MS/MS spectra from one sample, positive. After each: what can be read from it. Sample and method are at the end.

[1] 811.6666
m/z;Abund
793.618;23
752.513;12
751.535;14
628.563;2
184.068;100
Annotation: Ion formula probably C47H92N2O6P+. This scan alone may not settle the call. Retention time: 22.3 min.

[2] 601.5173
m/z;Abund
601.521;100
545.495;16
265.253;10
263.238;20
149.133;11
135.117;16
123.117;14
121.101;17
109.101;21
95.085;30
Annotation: Ion formula probably C39H69O4+. Confidence 0.85. Retention time: 22.3 min.
Peaks: 601.521 C39H69O4+ (precursor); 545.495 C36H65O3+ (C3H4O lost); 265.253 C18H33O+; 263.238 C18H31O+; 149.133 C11H17+; 135.117 C10H15+; 123.117 C9H15+; 121.101 C9H13+; 109.101 C8H13+; 95.085 C7H11+

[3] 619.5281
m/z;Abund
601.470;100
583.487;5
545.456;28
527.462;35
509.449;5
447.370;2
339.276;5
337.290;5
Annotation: Ion formula probably C39H71O5+. Another ion of the same compound would help confirm this. Much of the strong signal is not assigned to this ion. Retention time: 22.3 min.

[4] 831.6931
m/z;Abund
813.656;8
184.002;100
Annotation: Ion formula probably C47H96N2O7P+. This scan alone may not settle the call. Retention time: 22.3 min.

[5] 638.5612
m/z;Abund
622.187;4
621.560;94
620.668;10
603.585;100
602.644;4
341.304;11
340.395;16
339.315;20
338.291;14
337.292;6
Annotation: Ion formula probably C39H74NO5+. The selected precursor is its M+2 isotope peak. Retention time: 22.4 min.

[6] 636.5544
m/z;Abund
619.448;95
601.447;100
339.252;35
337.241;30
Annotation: Ion formula probably C39H74NO5+. This scan alone may not settle the call. Much of the strong signal is not assigned to this ion. Retention time: 22.4 min.

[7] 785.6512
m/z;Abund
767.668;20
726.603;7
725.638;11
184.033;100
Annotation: Ion formula probably C45H90N2O6P+. Much of the strong signal is not assigned to this ion. Retention time: 22.4 min.

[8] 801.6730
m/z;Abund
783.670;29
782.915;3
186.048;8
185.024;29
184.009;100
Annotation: Ion formula probably C46H92N2O6P+. The selected precursor is its M+2 isotope peak. Retention time: 22.4 min.

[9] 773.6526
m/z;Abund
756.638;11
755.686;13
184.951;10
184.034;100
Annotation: Ion formula probably C44H90N2O6P+. This scan alone may not settle the call. Much of the strong signal is not assigned to this ion. Retention time: 22.4 min.

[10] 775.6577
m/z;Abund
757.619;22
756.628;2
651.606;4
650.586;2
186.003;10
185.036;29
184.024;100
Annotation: Ion formula probably C44H90N2O6P+. The selected precursor is its M+2 isotope peak. Retention time: 22.5 min.

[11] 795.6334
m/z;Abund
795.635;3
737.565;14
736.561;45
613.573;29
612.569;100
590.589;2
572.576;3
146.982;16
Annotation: C44H89N2NaO6P+; most likely C44H89N2O6P as [M+Na]+. No structure assigned. Likely class: Sphingolipids. Confidence 0.78. Retention time: 22.5 min.
Peaks: 795.635 C44H89N2NaO6P+ (precursor); 736.561 C41H80NNaO6P+ (C3H9N lost); 146.982 C2H5NaO4P+

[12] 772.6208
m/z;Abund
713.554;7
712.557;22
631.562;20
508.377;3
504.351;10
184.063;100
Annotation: The ion is C44H87NO7P+. This scan alone may not settle the call. Retention time: 22.5 min.

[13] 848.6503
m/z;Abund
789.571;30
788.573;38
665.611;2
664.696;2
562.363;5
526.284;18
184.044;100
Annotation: Ion formula probably C50H91NO7P+. This scan alone may not settle the call. Retention time: 22.5 min.

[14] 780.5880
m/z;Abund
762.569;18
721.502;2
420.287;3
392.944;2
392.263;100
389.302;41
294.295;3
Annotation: Ion formula probably C45H83NO7P+. Retention time: 22.6 min.

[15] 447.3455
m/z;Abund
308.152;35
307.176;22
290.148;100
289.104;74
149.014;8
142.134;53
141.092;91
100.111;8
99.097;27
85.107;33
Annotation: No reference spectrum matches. No formula scored well. Low-mass fragments fit 142.134 C7H16N3+, 100.111 C6H14N+. Retention time: 22.7 min.

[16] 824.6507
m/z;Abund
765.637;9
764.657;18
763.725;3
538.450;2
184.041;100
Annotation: Ion formula probably C48H91NO7P+. Retention time: 22.7 min.

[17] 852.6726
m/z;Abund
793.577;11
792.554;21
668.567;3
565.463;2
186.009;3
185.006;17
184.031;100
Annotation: Tentatively the lipid PC O-42:5 (C50H92NO7P, [M+H]+). The selected precursor is its M+2 isotope peak. Confidence 0.68. Retention time: 22.7 min.

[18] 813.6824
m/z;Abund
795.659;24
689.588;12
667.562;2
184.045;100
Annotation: Ion formula probably C47H94N2O6P+. This scan alone may not settle the call. Retention time: 22.8 min.

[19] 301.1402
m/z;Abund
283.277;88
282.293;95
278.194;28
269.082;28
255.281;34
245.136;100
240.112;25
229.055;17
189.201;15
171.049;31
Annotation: Ion formula probably C16H22NaO4+. This scan alone may not settle the call. Retention time: 22.8 min.

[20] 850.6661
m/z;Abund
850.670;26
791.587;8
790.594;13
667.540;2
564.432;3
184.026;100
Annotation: Ion formula probably C50H93NO7P+. This scan alone may not settle the call. Retention time: 22.8 min.

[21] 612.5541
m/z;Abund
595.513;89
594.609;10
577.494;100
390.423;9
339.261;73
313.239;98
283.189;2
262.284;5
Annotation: Ion formula probably C37H74NO5+. This scan alone may not settle the call. Retention time: 23.1 min.

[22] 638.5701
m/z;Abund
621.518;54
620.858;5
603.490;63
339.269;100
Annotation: The ion is C39H76NO5+. This scan alone may not settle the call. Much of the strong signal is not assigned to this ion. Retention time: 23.2 min.

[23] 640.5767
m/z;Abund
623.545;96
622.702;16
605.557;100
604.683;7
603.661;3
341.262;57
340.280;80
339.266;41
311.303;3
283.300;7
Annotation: Ion formula probably C39H76NO5+. The selected precursor is its M+2 isotope peak. Retention time: 23.2 min.

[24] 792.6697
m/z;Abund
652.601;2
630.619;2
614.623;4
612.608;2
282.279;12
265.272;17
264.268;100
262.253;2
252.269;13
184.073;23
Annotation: Tentatively the lipid HexCer 42:2;O2 (C48H91NO8, [M+H-H2O]+). Confidence 0.70. Retention time: 23.3 min.
Peaks: 282.279 C18H36NO+; 264.268 C18H34N+; 252.269 C17H34N+; 184.073 C9H12O4+•

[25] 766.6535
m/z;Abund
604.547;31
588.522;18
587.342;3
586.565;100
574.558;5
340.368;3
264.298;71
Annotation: The ion is C46H88NO7+. This scan alone may not settle the call. Retention time: 23.3 min.

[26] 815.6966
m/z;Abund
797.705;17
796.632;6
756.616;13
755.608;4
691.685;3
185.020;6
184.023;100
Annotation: Ion formula probably C47H96N2O6P+. Retention time: 23.5 min.

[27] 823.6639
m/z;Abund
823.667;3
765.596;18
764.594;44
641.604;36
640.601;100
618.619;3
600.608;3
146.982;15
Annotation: C46H93N2NaO6P+; most likely C46H93N2O6P as [M+Na]+. No structure assigned. Likely class: Sphingolipids. Confidence 0.90. Retention time: 23.5 min.
Peaks: 823.667 C46H93N2NaO6P+ (precursor); 764.594 C43H84NNaO6P+ (C3H9N lost); 146.982 C2H5NaO4P+

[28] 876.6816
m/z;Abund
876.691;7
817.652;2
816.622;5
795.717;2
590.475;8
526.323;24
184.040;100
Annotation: Probably PC O-44:6, C52H94NO7P, as [M+H]+. This scan alone may not settle the call. Confidence 0.78. Retention time: 23.6 min.
Peaks: 876.691 C52H95NO7P+ (precursor); 184.040 C11H6NO2+

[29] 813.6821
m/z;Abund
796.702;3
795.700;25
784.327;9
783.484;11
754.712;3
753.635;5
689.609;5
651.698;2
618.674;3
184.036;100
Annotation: C47H94N2O6P+; most likely C47H93N2O6P as [M+H]+. No structure assigned. Confidence 0.80. Retention time: 23.6 min.
Peaks: 184.036 C4H11NO5P+

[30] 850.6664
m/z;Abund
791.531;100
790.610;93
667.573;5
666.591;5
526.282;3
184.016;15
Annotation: Ion formula probably C50H93NO7P+. Confidence 0.56. Retention time: 23.7 min.
Peaks: 790.610 C47H85NO6P+ (C3H8O lost); 666.591 C41H81NO3P+; 184.016 C7H7NO3P+

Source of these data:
Sample origin: Homo sapiens
Preparation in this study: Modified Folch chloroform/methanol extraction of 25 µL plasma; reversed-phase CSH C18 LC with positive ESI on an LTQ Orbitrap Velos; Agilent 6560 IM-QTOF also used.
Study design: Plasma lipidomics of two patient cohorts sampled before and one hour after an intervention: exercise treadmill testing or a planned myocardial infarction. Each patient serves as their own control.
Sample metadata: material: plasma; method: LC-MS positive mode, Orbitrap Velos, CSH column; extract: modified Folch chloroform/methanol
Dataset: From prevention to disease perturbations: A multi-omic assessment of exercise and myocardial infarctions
